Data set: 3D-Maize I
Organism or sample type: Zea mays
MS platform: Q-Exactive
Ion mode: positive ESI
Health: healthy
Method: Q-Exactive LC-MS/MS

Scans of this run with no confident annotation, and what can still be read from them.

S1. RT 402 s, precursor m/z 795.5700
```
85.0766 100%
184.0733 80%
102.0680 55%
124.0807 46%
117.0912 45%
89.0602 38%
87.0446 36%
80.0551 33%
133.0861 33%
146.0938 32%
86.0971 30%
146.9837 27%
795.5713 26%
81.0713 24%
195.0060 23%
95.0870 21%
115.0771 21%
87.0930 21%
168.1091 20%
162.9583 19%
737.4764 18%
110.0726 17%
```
Fragments with one fitting formula: 89.0602 C4H9O2+, 87.0446 C4H7O2+, 86.0971 C5H12N+, 85.0766 C4H9N2+.

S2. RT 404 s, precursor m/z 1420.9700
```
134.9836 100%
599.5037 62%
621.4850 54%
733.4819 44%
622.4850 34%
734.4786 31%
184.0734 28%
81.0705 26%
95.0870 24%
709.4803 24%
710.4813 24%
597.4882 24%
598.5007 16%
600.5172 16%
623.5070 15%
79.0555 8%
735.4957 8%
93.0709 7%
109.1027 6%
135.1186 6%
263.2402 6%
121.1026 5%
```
Fragments with one fitting formula: 93.0709 C7H9+, 81.0705 C6H9+.

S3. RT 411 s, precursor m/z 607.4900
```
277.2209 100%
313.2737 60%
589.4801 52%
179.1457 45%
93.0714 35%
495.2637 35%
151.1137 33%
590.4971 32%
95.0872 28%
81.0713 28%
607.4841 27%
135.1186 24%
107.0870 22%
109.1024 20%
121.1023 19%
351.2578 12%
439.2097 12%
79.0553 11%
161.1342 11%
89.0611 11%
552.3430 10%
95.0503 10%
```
Neutral losses: H2O to 589.4801. Fragments with one fitting formula: 121.1023 C9H13+, 109.1024 C8H13+, 95.0503 C6H7O+, 79.0553 C6H7+.

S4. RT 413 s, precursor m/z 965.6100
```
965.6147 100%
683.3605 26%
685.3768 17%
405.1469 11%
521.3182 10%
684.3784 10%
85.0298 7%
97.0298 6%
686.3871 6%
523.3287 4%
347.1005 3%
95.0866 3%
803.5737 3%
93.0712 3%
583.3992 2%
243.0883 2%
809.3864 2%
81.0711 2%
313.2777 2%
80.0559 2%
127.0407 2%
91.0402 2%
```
Fragments with one fitting formula: 95.0866 C7H11+, 91.0402 C3H7O3+, 81.0711 C6H9+.

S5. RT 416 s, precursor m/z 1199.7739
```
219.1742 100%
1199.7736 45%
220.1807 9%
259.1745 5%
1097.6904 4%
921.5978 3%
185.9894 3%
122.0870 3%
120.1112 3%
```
Likely Antioxidant 1010, CC(C)(C)c1cc(CCC(=O)OCC(COC(=O)CCc2cc(C(C)(C)C)c(O)c(C(C)(C)C)c2)(COC(=O)CCc2cc(C(C)(C)C)c(O)c(C(C)(C)C)c2)COC(=O)CCc2cc(C(C)(C)C)c(O)c(C(C)(C)C)c2)cc(C(C)(C)C)c1O (C73H108O12, [M+Na]+). This scan alone may not settle the call. Estimated probability 0.89.
Peak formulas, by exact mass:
  219.1742 C15H23O+ from *Cc1cc(C(C)(C)C)c(O)c(C(C)(C)C)c1
  1199.7736 C73H108NaO12+ precursor
Chance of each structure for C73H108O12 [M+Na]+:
  Antioxidant 1010, CC(C)(C)c1cc(CCC(=O)OCC(COC(=O)CCc2cc(C(C)(C)C)c(O)c(C(C)(C)C)c2)(COC(=O)CCc2cc(C(C)(C)C)c(O)c(C(C)(C)C)c2)COC(=O)CCc2cc(C(C)(C)C)c(O)c(C(C)(C)C)c2)cc(C(C)(C)C)c1O: 0.89
  other: 0.11

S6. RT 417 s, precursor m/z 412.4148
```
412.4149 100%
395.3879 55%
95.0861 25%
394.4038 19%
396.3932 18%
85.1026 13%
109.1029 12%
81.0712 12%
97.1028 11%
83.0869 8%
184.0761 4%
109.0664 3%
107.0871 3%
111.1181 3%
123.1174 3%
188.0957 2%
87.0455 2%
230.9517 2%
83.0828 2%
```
Ion formula probably C26H54NO2+. This scan alone may not settle the call. Estimated probability 0.72.
Peak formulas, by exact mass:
  95.0861 C7H11+
  111.1181 C8H15+
  123.1174 C9H15+
  394.4038 C26H52NO+ loss of H2O
  395.3879 C26H51O2+ loss of NH3
  412.4149 C26H54NO2+ precursor

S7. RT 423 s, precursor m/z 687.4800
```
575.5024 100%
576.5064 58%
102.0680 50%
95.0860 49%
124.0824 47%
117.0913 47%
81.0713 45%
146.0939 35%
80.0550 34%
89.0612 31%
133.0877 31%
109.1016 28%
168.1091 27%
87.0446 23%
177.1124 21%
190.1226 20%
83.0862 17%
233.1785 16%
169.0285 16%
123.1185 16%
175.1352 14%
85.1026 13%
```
Ion formula probably C39H68NaO8+.

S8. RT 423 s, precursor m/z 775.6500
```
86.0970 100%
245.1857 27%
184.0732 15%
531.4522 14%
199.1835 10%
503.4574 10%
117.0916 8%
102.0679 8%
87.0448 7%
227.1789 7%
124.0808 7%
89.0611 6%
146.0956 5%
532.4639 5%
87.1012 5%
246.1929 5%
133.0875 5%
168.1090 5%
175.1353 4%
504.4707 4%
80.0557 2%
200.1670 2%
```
Fragments with one fitting formula: 117.0916 C6H13O2+, 87.0448 C4H7O2+, 86.0970 C5H12N+.

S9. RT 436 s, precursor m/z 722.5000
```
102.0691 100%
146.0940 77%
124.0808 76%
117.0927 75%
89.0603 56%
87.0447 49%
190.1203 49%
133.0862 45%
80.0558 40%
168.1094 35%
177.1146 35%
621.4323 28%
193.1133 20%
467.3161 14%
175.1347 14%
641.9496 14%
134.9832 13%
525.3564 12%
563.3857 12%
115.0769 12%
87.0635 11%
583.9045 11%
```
Fragments with one fitting formula: 89.0603 C4H9O2+, 87.0447 C4H7O2+.

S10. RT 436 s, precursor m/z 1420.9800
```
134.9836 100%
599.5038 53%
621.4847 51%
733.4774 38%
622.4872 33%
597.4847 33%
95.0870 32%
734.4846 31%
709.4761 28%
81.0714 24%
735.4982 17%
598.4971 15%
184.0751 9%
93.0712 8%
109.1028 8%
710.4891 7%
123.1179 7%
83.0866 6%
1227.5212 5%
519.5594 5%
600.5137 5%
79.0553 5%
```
Fragments with one fitting formula: 123.1179 C9H15+, 83.0866 C6H11+, 79.0553 C6H7+.

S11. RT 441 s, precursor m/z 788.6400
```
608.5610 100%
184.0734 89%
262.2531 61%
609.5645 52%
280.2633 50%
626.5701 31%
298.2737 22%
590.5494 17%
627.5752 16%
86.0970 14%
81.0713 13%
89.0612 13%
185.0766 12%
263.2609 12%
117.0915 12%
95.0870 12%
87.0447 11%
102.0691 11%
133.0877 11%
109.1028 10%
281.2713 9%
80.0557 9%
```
Fragments with one fitting formula: 87.0447 C4H7O2+, 86.0970 C5H12N+.

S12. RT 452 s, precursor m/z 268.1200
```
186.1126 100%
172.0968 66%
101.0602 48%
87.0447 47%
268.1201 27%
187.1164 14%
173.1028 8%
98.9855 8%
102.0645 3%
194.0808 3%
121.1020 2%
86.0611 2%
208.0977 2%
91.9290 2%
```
Fragments with one fitting formula: 101.0602 C5H9O2+, 87.0447 C4H7O2+.

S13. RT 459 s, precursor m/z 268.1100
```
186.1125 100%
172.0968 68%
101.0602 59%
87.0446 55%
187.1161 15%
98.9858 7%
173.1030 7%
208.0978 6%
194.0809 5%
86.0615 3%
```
Fragments with one fitting formula: 101.0602 C5H9O2+, 87.0446 C4H7O2+.

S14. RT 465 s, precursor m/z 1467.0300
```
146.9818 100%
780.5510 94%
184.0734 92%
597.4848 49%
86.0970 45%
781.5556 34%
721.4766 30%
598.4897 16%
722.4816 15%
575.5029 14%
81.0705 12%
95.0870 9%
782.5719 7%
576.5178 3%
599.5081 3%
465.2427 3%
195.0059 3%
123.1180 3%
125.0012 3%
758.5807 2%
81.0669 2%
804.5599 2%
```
Fragments with one fitting formula: 86.0970 C5H12N+, 81.0705 C6H9+.

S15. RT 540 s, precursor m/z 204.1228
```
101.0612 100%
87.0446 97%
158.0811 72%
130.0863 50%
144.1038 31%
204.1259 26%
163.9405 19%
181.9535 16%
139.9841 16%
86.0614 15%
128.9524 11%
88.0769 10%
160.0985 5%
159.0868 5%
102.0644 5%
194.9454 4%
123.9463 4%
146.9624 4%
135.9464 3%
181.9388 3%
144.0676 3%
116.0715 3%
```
Ion formula C9H18NO4+; adduct and structure open. Estimated probability 0.99.
Peak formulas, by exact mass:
  87.0446 C4H7O2+
  88.0769 C4H10NO+
  130.0863 C6H12NO2+ loss of C3H6O2
  158.0811 C7H12NO3+ loss of C2H6O
  204.1259 C9H18NO4+ precursor
